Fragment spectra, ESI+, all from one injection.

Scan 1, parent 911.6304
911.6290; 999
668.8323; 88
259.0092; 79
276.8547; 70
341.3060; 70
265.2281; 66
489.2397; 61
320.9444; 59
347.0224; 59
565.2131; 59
Tentative composition C45H92NaO16+. Another ion of the same compound would help confirm this. RT 6.2 min.

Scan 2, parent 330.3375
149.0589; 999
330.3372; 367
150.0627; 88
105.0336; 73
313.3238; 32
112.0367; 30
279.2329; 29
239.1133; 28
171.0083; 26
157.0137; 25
Tentative composition C20H44NO2+. This scan alone may not settle the call. RT 5.8 min.

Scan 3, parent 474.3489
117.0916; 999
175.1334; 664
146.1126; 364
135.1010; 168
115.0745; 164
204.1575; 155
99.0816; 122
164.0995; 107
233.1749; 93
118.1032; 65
By mass alone: 135.1010 C6H15O3+, 117.0916 C6H13O2+. No confident formula. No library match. RT 6.5 min.

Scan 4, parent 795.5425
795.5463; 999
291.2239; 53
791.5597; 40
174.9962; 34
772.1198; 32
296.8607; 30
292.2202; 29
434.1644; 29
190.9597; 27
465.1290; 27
Tentative composition C39H80NaO14+. Another ion of the same compound would help confirm this. RT 5.7 min.

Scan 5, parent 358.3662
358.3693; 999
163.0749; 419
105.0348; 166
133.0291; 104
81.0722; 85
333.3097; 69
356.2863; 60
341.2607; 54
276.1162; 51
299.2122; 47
Tentative composition C22H48NO2+. This scan alone may not settle the call. RT 6.4 min.

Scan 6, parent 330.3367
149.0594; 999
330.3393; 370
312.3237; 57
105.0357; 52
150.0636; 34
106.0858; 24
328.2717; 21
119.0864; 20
Tentative composition C20H44NO2+. This scan alone may not settle the call. RT 5.8 min.

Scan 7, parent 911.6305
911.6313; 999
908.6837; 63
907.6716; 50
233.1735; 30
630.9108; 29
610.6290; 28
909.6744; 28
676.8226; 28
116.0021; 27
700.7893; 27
Tentative composition C45H92NaO16+. Another ion of the same compound would help confirm this. RT 6.2 min.

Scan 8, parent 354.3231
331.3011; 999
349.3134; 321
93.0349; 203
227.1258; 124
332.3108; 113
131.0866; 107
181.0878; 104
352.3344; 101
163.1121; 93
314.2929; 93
No confident formula. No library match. RT 6.4 min.

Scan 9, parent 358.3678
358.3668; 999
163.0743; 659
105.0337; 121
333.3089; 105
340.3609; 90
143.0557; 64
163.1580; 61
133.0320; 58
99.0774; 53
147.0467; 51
Tentative composition C22H48NO2+. RT 6.4 min.

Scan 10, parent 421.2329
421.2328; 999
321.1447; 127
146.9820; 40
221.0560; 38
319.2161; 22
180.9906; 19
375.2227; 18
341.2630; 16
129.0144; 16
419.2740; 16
[M+Na]+ of C18H39O7P; best candidate, uncertain: Tri(butoxyethyl)phosphate, CCCCOCCOP(=O)(OCCOCCCC)OCCOCCCC. RT 6.0 min.

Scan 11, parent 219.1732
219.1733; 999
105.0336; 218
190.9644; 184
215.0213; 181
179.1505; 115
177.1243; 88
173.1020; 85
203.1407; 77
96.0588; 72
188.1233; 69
Tentative composition C15H23O+. This scan alone may not settle the call. RT 6.0 min.

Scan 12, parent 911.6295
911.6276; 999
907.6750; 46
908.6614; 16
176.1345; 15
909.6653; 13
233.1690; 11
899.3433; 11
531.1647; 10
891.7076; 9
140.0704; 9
Tentative composition C45H92NaO16+. Another ion of the same compound would help confirm this. RT 6.3 min.

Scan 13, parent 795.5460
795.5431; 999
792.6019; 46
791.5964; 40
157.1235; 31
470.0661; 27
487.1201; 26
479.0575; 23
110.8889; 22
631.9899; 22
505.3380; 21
Tentative composition C39H80NaO14+. Another ion of the same compound would help confirm this. RT 5.7 min.

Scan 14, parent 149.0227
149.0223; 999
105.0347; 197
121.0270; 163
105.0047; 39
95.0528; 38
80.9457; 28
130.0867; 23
Composition C8H5O3+; not identified further. This scan alone may not settle the call. RT 6.1 min.

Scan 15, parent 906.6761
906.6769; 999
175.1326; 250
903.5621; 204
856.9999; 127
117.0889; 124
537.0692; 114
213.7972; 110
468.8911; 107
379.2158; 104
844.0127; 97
Tentative composition C45H96NO16+. Another ion of the same compound would help confirm this. RT 6.2 min.

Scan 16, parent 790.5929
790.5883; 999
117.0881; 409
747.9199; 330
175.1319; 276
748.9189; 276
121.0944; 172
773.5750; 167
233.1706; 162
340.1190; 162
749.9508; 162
Tentative composition C39H84NO14+. Another ion of the same compound would help confirm this. Some main peaks are unassigned, so the spectrum may be mixed. RT 5.8 min.

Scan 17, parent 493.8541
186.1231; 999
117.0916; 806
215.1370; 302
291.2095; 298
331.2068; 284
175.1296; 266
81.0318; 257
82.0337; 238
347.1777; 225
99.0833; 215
By mass alone: 117.0916 C6H13O2+. No confident formula. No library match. RT 6.5 min.

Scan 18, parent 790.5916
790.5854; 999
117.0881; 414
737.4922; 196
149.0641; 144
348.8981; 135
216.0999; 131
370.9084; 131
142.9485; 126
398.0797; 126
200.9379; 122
Tentative composition C39H84NO14+. Another ion of the same compound would help confirm this. Some main peaks are unassigned, so the spectrum may be mixed. RT 5.7 min.

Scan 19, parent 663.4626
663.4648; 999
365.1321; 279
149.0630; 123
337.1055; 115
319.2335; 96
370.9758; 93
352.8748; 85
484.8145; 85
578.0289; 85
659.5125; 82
Tentative composition C33H68NaO11+. Another ion of the same compound would help confirm this. RT 6.5 min.

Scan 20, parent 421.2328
421.2304; 999 "C18H39NaO7P+ precursor"
321.1442; 120 "C12H27NaO6P+"
146.9815; 83 "C2H5NaO4P+"
221.0551; 27 "C6H15NaO5P+"
180.9884; 20
164.9889; 18
129.0149; 13 "C3H6NaO4+"
247.0773; 12
149.0608; 11
341.2642; 11 "C18H38NaO4+ (loss of HPO3)"
[M+Na]+ of C18H39O7P; best candidate, uncertain: Tri(butoxyethyl)phosphate, CCCCOCCOP(=O)(OCCOCCCC)OCCOCCCC. RT 6.0 min.
Structure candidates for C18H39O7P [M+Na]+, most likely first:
Tri(butoxyethyl)phosphate, CCCCOCCOP(=O)(OCCOCCCC)OCCOCCCC (72%)
not listed (28%)

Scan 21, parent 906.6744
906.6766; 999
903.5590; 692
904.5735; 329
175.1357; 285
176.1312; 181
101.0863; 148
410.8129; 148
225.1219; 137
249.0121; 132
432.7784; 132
Tentative composition C45H96NO16+. Another ion of the same compound would help confirm this. RT 6.2 min.

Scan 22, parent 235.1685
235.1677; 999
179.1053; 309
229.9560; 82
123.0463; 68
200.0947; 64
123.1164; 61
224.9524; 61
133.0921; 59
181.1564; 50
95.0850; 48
Tentative composition C15H23O2+. RT 5.8 min.

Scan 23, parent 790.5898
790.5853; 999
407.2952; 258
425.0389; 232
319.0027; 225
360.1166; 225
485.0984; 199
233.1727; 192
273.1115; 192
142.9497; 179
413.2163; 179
Tentative composition C39H84NO14+. Another ion of the same compound would help confirm this. RT 5.8 min.

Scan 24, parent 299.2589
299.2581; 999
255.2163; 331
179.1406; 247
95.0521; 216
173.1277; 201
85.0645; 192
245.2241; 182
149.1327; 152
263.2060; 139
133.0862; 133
Tentative composition C18H35O3+. RT 6.4 min.

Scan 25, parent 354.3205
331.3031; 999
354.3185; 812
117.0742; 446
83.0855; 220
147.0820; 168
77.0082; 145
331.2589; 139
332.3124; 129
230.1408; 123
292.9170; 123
By mass alone: 83.0855 C6H11+. No confident formula. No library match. RT 6.4 min.

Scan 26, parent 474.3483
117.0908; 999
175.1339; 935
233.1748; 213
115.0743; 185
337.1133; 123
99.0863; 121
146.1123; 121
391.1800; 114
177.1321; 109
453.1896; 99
No confident formula. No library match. RT 6.5 min.

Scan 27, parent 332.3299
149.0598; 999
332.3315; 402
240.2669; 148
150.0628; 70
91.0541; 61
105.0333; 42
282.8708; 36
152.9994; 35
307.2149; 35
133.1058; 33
Tentative composition C23H42N+. This scan alone may not settle the call. Some main peaks are unassigned, so the spectrum may be mixed. RT 6.3 min.

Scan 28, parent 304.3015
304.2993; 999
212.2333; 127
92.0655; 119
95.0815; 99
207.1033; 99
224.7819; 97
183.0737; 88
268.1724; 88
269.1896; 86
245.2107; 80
Composition C21H38N+; not identified further. This scan alone may not settle the call. RT 5.6 min.

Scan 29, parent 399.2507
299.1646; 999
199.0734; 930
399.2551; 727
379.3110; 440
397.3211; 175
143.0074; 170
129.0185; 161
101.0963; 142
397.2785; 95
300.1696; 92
By mass alone: 129.0185 C5H5O4+, 101.0963 C6H13O+. No confident formula. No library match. RT 6.0 min.

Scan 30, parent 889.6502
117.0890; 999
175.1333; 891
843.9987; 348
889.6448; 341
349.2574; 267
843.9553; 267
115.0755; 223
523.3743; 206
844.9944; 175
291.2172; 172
Tentative composition C45H93O16+. This scan alone may not settle the call. Some main peaks are unassigned, so the spectrum may be mixed. RT 6.3 min.

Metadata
MS platform: maXis
Run type: blank
Dataset: Danone fermentation study
Repository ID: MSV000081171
